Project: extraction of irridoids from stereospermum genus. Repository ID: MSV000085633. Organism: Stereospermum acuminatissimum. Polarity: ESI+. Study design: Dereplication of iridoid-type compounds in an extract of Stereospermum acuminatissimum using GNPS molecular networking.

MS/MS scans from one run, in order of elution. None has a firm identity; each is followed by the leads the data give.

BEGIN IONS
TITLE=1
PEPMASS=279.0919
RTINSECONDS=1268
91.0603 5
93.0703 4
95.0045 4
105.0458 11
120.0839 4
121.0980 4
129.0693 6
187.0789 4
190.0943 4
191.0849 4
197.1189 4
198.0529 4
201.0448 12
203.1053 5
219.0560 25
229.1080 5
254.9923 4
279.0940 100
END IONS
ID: Ion formula probably C18H16OP+.

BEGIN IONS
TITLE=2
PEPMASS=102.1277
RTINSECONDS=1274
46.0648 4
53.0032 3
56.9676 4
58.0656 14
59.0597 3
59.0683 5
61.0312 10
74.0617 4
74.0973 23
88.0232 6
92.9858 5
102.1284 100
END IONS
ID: Tentatively Triethylamine, CCN(CC)CC (C6H15N, [M+H]+). A better scan would help confirm this.
Peak assignments: 46.0648 = C2H8N+ loss of C4H8; 58.0656 = C3H8N+ loss of C3H8; 74.0973 = C4H12N+ loss of C2H4; 102.1284 = C6H16N+ (precursor)
Candidates for C6H15N [M+H]+, with the chance of each: Triethylamine, CCN(CC)CC: 63%; something else: 37%

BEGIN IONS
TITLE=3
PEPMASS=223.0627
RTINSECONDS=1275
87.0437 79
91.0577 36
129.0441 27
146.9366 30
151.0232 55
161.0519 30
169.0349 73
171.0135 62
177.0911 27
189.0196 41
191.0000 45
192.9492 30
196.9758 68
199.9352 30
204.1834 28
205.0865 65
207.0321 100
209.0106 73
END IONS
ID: Low-mass fragments fit 87.0437 C4H7O2+.

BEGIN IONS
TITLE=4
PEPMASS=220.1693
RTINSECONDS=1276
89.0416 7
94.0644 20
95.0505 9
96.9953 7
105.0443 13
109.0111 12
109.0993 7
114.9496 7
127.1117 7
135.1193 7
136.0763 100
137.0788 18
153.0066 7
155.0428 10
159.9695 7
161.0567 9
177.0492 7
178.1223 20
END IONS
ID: Ion C14H22NO+, likely [M+H]+ of C14H21NO; structure open.
Peak assignments: 94.0644 = C6H8N+; 127.1117 = C8H15O+ loss of C6H7N; 136.0763 = C8H10NO+ loss of C6H12; 178.1223 = C11H16NO+ loss of C3H6

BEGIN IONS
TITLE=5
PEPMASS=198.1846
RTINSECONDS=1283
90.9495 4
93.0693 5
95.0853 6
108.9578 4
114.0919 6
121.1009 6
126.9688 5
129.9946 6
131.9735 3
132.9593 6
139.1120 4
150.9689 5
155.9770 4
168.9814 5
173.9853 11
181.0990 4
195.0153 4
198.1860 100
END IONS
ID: Ion formula probably C12H24NO+.

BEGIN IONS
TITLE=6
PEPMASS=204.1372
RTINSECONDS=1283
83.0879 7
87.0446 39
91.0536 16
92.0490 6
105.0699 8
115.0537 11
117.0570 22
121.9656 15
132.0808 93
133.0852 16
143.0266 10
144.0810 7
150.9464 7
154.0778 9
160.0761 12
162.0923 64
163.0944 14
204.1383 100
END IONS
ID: Ion formula probably C13H18NO+.
Peak assignments: 91.0536 = C7H7+; 92.0490 = C6H6N+; 105.0699 = C8H9+ loss of C5H9NO; 115.0537 = C9H7+ loss of C4H11NO; 117.0570 = C8H7N+•; 132.0808 = C9H10N+ loss of C4H8O; 144.0810 = C10H10N+ loss of C3H8O; 160.0761 = C10H10NO+ loss of C3H8; 162.0923 = C10H12NO+ loss of C3H6; 204.1383 = C13H18NO+ (precursor)

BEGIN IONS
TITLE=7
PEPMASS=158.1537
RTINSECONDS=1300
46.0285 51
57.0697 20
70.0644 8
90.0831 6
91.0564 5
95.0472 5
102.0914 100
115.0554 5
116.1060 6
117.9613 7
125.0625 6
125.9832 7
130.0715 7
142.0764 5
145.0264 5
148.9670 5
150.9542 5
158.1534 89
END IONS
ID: Ion C9H20NO+, likely [M+H]+ of C9H19NO; structure open.
Peak assignments: 46.0285 = CH4NO+; 57.0697 = C4H9+; 70.0644 = C4H8N+ loss of C5H12O; 102.0914 = C5H12NO+ loss of C4H8; 158.1534 = C9H20NO+ (precursor)

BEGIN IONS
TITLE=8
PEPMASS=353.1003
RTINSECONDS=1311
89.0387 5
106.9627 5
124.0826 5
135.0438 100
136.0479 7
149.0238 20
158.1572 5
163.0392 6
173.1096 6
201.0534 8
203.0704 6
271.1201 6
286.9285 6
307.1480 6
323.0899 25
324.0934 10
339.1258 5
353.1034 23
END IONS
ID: Ion formula probably C20H17O6+.
Peak assignments: 89.0387 = C7H5+; 135.0438 = C8H7O2+; 149.0238 = C8H5O3+; 163.0392 = C9H7O3+; 203.0704 = C12H11O3+; 353.1034 = C20H17O6+ (precursor)

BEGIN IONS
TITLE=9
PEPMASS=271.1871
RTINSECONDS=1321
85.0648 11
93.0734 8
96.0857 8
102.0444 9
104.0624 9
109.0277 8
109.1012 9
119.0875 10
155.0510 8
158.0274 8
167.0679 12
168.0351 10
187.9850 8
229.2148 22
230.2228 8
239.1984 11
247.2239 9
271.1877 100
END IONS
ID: No annotation.

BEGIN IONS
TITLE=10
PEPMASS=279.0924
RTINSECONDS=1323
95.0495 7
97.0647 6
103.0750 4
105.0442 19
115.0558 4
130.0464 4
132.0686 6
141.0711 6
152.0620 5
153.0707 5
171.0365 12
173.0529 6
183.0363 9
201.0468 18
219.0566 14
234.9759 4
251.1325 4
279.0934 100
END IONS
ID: The ion is C18H16OP+.

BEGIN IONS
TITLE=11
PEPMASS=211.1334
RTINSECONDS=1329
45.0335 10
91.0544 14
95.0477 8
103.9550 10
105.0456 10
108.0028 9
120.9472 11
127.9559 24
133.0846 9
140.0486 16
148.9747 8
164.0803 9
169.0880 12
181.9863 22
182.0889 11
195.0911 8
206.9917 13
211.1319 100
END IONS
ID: Losses from the precursor: C3H6 to 169.0880. Low-mass fragments fit 91.0544 C7H7+, 45.0335 C2H5O+.

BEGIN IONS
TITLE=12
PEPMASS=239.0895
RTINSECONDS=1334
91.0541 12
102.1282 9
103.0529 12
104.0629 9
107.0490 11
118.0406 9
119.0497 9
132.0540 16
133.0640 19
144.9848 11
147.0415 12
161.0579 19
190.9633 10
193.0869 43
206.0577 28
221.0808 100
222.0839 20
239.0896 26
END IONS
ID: The ion is C12H15O5+. A better scan would help confirm this.
Peak assignments: 91.0541 = C7H7+; 107.0490 = C7H7O+; 119.0497 = C8H7O+; 133.0640 = C9H9O+; 193.0869 = C11H13O3+ loss of CH2O2; 206.0577 = C11H10O4+•; 221.0808 = C12H13O4+ loss of H2O; 239.0896 = C12H15O5+ (precursor)

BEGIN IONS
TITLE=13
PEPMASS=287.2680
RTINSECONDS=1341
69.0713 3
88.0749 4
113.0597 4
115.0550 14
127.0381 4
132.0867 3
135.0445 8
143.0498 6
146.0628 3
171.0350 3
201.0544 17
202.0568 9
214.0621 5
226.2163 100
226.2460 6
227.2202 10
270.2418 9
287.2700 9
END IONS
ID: Ion C16H35N2O2+, likely [M+H]+ of C16H34N2O2; structure open.
Peak assignments: 113.0597 = C6H9O2+; 226.2163 = C14H28NO+ loss of C2H7NO; 287.2700 = C16H35N2O2+ (precursor)
Candidates for C16H34N2O2 [M+H]+, with the chance of each: N-[2-(2-hydroxyethylamino)ethyl]dodecanamide, CCCCCCCCCCCC(=O)NCCNCCO: 19%; N-[2-(2-aminoethoxy)ethyl]dodecanamide, CCCCCCCCCCCC(=O)NCCOCCN: 6%; something else: 75%

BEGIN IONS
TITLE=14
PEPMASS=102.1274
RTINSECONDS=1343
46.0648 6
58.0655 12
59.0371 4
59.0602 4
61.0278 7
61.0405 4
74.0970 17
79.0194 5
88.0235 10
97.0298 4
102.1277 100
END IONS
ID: Ion formula probably C6H16N+.

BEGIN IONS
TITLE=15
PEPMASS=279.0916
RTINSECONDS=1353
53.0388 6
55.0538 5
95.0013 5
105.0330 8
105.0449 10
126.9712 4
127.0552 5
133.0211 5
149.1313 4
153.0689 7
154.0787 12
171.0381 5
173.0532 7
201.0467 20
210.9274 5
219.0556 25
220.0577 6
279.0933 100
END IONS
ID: Ion formula probably C18H16OP+.

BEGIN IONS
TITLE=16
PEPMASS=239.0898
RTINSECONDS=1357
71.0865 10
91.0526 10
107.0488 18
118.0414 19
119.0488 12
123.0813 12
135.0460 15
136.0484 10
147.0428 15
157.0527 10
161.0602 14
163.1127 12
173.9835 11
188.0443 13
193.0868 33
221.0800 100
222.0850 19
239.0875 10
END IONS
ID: Ion formula probably C12H15O5+.
Peak assignments: 71.0865 = C5H11+; 107.0488 = C7H7O+; 118.0414 = C8H6O+•; 119.0488 = C8H7O+; 123.0813 = C8H11O+; 161.0602 = C10H9O2+ loss of C2H6O3; 193.0868 = C11H13O3+ loss of CH2O2; 221.0800 = C12H13O4+ loss of H2O

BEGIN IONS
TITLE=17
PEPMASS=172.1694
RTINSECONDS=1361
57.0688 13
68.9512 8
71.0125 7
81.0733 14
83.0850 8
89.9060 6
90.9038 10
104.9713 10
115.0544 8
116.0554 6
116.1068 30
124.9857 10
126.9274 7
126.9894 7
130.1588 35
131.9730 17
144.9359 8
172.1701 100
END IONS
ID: Ion C10H22NO+, likely [M+H]+ of C10H21NO; structure open.

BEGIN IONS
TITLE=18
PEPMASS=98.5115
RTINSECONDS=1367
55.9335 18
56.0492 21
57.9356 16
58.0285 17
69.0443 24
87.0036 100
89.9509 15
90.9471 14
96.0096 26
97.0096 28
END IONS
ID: Unknown.

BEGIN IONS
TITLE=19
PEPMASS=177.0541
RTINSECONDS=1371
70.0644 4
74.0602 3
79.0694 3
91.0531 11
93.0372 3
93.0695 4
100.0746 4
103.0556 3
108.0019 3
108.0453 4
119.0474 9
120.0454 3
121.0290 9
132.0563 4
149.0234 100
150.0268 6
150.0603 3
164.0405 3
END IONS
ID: Ion C10H9O3+, likely [M+H]+ of C10H8O3; structure open. A better scan would help confirm this.
Peak assignments: 121.0290 = C7H5O2+ loss of C3H4O; 149.0234 = C8H5O3+ loss of C2H4

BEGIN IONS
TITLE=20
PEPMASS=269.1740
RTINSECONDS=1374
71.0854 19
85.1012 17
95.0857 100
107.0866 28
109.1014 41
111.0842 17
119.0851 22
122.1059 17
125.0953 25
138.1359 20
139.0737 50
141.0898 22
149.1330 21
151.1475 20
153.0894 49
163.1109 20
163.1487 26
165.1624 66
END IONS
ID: The ion is C15H25O4+.

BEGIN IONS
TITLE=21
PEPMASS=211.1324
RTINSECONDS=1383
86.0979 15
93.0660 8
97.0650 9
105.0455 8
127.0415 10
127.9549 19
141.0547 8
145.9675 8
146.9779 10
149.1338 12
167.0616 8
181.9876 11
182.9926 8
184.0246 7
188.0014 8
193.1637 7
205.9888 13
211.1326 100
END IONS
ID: Low-mass fragments fit 141.0547 C7H9O3+, 97.0650 C6H9O+.

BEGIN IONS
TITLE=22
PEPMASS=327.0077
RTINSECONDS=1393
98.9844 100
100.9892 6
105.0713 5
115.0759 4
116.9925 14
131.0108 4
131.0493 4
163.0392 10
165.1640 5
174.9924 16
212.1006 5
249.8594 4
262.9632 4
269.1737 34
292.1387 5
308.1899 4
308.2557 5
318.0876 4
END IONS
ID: Ion formula probably C9H19Cl3O4P+.

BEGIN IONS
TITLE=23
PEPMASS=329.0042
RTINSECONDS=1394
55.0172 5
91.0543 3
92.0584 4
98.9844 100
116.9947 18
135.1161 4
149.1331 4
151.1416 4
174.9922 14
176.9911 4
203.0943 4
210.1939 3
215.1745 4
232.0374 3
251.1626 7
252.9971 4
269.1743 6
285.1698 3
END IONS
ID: Ion formula probably C9H19Cl3O4P+. What was isolated is the M+2 isotope of that ion.

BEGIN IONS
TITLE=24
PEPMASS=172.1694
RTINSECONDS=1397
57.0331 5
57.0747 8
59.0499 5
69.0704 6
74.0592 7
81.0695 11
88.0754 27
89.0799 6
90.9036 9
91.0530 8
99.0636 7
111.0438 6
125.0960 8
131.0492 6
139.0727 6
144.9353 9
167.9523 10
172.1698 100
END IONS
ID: Ion C10H22NO+, likely [M+H]+ of C10H21NO; structure open.

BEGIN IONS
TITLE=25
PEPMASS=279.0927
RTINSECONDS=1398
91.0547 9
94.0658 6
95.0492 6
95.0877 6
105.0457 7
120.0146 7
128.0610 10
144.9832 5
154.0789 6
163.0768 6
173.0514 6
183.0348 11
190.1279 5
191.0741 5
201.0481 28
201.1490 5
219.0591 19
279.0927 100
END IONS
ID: The ion is C18H16OP+.
